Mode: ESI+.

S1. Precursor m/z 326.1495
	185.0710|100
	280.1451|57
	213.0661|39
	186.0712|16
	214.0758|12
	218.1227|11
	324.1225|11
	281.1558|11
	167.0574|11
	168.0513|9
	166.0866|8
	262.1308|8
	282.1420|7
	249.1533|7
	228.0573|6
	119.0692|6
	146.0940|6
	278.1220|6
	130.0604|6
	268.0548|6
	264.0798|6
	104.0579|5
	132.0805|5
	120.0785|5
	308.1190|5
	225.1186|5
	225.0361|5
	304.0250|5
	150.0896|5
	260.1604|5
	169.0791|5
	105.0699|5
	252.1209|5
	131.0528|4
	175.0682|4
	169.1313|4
Likely formula C18H19N3O3 ([M+H]+, ion C18H20N3O3+). Retention time: 8.9 min.

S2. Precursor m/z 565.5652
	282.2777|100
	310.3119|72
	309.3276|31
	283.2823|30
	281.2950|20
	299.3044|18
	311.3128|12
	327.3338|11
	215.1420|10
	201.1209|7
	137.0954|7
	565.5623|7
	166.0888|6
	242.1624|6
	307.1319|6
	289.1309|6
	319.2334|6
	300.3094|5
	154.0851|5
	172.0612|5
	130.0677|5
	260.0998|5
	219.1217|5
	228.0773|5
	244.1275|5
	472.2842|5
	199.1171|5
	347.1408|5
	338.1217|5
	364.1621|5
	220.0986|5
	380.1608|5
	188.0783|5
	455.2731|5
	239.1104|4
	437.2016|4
Likely formula C36H72N2O2 ([M+H]+, ion C36H73N2O2+). Retention time: 9.0 min.

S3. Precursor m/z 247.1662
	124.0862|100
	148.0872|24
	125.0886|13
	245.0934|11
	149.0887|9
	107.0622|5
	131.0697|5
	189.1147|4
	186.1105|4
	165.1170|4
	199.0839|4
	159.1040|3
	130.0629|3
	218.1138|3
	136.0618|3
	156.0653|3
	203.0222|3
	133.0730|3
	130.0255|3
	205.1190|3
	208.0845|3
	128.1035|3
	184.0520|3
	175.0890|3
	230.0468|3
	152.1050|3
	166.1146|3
Ion formula C12H19N6+; adduct and structure open. This scan alone may not settle the call. Confidence 0.97. Retention time: 9.1 min.
Peaks: 124.0862 C6H10N3+; 148.0872 C8H10N3+

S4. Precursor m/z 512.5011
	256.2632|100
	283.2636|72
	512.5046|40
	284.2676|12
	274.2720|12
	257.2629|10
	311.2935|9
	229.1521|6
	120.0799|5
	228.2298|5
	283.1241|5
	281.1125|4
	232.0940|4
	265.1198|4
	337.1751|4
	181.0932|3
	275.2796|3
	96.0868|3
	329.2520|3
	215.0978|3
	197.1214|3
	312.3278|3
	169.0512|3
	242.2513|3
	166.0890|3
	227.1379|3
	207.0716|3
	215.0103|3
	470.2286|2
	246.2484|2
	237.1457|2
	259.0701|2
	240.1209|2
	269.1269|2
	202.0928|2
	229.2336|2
Best ion formula, uncertain: C32H66NO3+. This scan alone may not settle the call. Confidence 0.84. Retention time: 9.2 min.
Peaks: 120.0799 C8H10N+; 256.2632 C16H34NO+; 274.2720 C16H36NO2+; 311.2935 C20H39O2+; 512.5046 C32H66NO3+ precursor

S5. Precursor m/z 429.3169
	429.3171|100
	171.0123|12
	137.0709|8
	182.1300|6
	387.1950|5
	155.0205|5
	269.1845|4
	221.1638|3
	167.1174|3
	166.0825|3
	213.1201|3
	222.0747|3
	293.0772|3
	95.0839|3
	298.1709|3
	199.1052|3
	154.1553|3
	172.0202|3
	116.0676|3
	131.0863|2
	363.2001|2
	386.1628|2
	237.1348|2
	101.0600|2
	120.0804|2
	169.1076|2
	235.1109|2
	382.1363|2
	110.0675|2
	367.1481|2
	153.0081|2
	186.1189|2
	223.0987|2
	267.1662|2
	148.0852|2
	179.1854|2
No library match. No formula scored well. Small ions: 169.1076 C7H13N4O+, 167.1174 C9H15N2O+, 137.0709 C7H9N2O+, 120.0804 C8H10N+, 101.0600 C5H9O2+. Often a marker: 120.0804 (phenylalanine immonium); isomers are possible. Retention time: 9.3 min.

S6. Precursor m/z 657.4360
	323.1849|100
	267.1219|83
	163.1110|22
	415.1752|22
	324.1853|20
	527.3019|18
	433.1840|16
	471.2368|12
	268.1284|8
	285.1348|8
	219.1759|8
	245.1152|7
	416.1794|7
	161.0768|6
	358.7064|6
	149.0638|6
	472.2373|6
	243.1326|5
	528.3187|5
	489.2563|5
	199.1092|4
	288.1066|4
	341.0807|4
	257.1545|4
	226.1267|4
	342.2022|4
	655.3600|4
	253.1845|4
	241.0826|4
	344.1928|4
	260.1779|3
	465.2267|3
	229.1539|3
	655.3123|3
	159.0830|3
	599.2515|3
Tentatively CC(C)(C)c1cc(CCC(=O)OCC(CO)(CO)COC(=O)CCc2cc(C(C)(C)C)c(O)c(C(C)(C)C)c2)cc(C(C)(C)C)c1O (C39H60O8, [M+H]+). Class: Benzene and substituted derivatives. Confidence 0.61. Retention time: 9.4 min.
Possible structures for C39H60O8 [M+H]+ (probability): CC(C)(C)c1cc(CCC(=O)OCC(CO)(CO)COC(=O)CCc2cc(C(C)(C)C)c(O)c(C(C)(C)C)c2)cc(C(C)(C)C)c1O, p=61%; CC(C)(C)c1cc(CCC(=O)OCC(C)(COC(=O)CCc2cc(C(C)(C)C)c(O)c(C(C)(C)C)c2)C(O)O)cc(C(C)(C)C)c1O, p=7%; not listed, p=32%
Peaks: 163.1110 C11H15O+; 245.1152 C15H17O3+; 267.1219 C14H19O5+; 323.1849 C18H27O5+; 324.1853 C25H24+•; 433.1840 C23H29O8+; 471.2368 C27H35O7+

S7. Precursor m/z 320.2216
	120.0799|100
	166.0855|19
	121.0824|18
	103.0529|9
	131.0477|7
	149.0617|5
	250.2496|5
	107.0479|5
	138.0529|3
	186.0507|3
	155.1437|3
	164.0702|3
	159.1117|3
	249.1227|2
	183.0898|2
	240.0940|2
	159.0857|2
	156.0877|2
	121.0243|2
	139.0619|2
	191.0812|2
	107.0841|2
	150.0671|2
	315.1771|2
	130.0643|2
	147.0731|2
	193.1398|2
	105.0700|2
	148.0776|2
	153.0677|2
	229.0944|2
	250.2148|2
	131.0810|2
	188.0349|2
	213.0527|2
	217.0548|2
Best ion formula, uncertain: C19H30NO3+. This spectrum alone may not be enough to confirm it. Confidence 0.64. Retention time: 9.4 min.
Peaks: 103.0529 C8H7+; 107.0479 C7H7O+; 120.0799 C8H10N+; 131.0477 C9H7O+; 166.0855 C9H12NO2+

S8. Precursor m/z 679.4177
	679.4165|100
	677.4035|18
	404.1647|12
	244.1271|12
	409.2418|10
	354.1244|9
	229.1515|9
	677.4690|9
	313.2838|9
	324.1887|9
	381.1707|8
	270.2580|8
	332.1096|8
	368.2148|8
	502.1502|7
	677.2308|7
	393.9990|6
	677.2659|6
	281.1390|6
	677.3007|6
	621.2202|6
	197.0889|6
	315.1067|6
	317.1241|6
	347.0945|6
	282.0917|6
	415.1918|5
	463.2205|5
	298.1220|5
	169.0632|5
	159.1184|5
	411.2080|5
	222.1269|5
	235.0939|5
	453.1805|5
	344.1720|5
Best ion formula, uncertain: C39H60NaO8+. Another ion of the same compound would help confirm this. Retention time: 9.4 min.

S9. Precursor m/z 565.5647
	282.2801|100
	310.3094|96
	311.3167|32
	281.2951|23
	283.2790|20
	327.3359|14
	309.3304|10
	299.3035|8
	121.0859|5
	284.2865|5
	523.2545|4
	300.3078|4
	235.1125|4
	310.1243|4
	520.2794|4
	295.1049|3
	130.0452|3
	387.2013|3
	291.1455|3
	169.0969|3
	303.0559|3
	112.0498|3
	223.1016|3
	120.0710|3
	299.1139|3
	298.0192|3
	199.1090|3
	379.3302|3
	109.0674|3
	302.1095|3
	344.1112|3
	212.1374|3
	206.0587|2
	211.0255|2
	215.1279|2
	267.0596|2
Best ion formula, uncertain: C36H73N2O2+. This spectrum alone may not be enough to confirm it. Confidence 0.78. Retention time: 9.5 min.
Possible structures for C36H72N2O2 [M+H]+ (probability): N-[2-(hexadecanoylamino)ethyl]octadecanamide, CCCCCCCCCCCCCCCCCC(=O)NCCNC(=O)CCCCCCCCCCCCCCC, p=11%; CCCCCCCCCCCCCCCC(=O)NCCN(CC)C(=O)CCCCCCCCCCCCCCC (in silico), p=5%; not listed, p=84%
Peaks: 281.2951 C18H37N2+; 299.3035 C18H39N2O+; 310.3094 C20H40NO+; 327.3359 C20H43N2O+

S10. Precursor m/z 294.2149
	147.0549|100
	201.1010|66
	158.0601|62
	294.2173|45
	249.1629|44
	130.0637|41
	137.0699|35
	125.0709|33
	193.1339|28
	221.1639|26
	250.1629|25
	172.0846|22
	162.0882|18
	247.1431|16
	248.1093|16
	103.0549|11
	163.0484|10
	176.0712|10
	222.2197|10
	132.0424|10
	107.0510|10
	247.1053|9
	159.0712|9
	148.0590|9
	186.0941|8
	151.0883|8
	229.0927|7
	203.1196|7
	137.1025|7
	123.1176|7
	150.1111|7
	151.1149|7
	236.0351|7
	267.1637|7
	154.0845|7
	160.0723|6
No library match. No formula scored well. Retention time: 9.6 min.

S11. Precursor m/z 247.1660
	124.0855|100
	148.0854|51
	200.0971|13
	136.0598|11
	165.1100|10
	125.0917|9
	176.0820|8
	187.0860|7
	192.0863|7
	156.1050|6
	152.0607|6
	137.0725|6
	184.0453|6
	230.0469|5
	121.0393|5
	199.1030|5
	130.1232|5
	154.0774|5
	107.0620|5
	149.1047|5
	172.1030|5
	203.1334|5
Best ion formula, uncertain: C12H19N6+. This scan alone may not settle the call. Confidence 0.73. Retention time: 9.7 min.
Peaks: 124.0855 C6H10N3+; 148.0854 C8H10N3+

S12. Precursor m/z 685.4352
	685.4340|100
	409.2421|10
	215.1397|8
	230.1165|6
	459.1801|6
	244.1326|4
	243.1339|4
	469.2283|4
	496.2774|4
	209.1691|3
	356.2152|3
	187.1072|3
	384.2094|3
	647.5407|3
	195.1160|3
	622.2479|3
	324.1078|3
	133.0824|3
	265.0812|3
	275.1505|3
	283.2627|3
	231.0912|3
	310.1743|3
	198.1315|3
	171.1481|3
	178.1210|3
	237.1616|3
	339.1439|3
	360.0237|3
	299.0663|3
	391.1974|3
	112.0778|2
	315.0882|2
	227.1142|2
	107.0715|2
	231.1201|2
Ion formula C42H63NaO4P+; adduct and structure open. Another ion of the same compound would help confirm this. Retention time: 9.7 min.

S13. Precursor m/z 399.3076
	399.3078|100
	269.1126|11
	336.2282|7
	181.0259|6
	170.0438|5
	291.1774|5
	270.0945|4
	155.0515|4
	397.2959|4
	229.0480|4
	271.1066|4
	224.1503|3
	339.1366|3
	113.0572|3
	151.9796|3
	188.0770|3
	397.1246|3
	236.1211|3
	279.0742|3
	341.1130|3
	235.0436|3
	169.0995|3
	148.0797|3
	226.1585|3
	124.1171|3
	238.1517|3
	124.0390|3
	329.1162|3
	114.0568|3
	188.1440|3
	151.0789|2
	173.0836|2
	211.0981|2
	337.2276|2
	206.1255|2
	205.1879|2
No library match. No formula scored well. Small ions: 124.0390 C6H6NO2+. Retention time: 9.7 min.

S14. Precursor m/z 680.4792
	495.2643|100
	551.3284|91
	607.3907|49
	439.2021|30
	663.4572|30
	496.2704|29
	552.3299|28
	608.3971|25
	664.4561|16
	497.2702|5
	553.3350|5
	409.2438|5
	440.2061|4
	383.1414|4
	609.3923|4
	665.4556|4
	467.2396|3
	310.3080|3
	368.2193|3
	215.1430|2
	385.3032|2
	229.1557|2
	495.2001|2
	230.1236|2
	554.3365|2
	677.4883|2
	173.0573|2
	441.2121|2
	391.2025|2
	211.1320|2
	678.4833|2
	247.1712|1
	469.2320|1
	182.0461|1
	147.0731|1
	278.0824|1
[M+NH4]+ of C42H63O4P, probably Tris(2,4-di-tert-butylphenyl)phosphate, CC(C)(C)c1ccc(OP(=O)(Oc2ccc(C(C)(C)C)cc2C(C)(C)C)Oc2ccc(C(C)(C)C)cc2C(C)(C)C)c(C(C)(C)C)c1. Class: Organic phosphoric acids and derivatives. Confidence 0.80. Retention time: 9.8 min.
Possible structures for C42H63O4P [M+NH4]+ (probability): Tris(2,4-di-tert-butylphenyl)phosphate, CC(C)(C)c1ccc(OP(=O)(Oc2ccc(C(C)(C)C)cc2C(C)(C)C)Oc2ccc(C(C)(C)C)cc2C(C)(C)C)c(C(C)(C)C)c1, p=80%; not listed, p=20%
Peaks: 439.2021 C26H32O4P+; 495.2643 C30H40O4P+; 551.3284 C34H48O4P+; 607.3907 C38H56O4P+; 608.3971 C38H57O4P+•; 664.4561 C42H65O4P+•

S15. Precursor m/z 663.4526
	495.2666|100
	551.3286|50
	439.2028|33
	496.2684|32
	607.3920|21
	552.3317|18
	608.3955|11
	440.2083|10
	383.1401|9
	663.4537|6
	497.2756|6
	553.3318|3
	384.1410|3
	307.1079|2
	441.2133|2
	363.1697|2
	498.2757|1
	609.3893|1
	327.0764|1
Ion formula C42H64O4P+; adduct and structure open. Retention time: 9.8 min.

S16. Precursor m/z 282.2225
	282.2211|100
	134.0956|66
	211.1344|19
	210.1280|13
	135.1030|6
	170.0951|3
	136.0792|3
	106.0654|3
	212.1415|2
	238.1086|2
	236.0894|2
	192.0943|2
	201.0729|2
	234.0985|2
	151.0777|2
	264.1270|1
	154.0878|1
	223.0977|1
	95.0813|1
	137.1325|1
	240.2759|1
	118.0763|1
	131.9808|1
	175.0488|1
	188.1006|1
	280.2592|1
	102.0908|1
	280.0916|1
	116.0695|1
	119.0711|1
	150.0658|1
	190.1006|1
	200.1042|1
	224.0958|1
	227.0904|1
Tentatively N-phenyl-4-(2,4,4-trimethylpentan-2-yl)aniline, CC(C)(C)CC(C)(C)c1ccc(Nc2ccccc2)cc1 (C20H27N, [M+H]+). Class: Benzene and substituted derivatives. Confidence 0.55. Retention time: 9.8 min.
Possible structures for C20H27N [M+H]+ (probability): N-phenyl-4-(2,4,4-trimethylpentan-2-yl)aniline, CC(C)(C)CC(C)(C)c1ccc(Nc2ccccc2)cc1, p=55%; DBDPA, CC(C)(C)c1ccc(Nc2ccc(C(C)(C)C)cc2)cc1, p=10%; 4-(2-methylheptan-2-yl)-N-phenylaniline, CCCCCC(C)(C)c1ccc(Nc2ccccc2)cc1, p=6%; not listed, p=29%
Peaks: 106.0654 C7H8N+; 134.0956 C9H12N+; 170.0951 C12H12N+; 211.1344 C15H17N+•; 282.2211 C20H28N+ precursor

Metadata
Species: Cutibacterium acnes
Mass spectrometer: maXis
Study design: Cutibacterium acnes and Staphylococcus aureus skin bacteria were grown alone and together in BHI medium under anaerobic conditions for several days. Culture supernatants were profiled by LC-MS/MS to find metabolites changed by coculture, alongside medium and analysis blanks.
Strain: KPA171202
Treatment: monoculture
Material: culture supernatant
Time: day 6
Medium: BHI broth, anaerobic
Extract: methanol-water (4:1)
Data set: C.acnes and S.aureus BHI coculture
Keywords: S. aureus, C. acnes, Coculture, skin microorganism
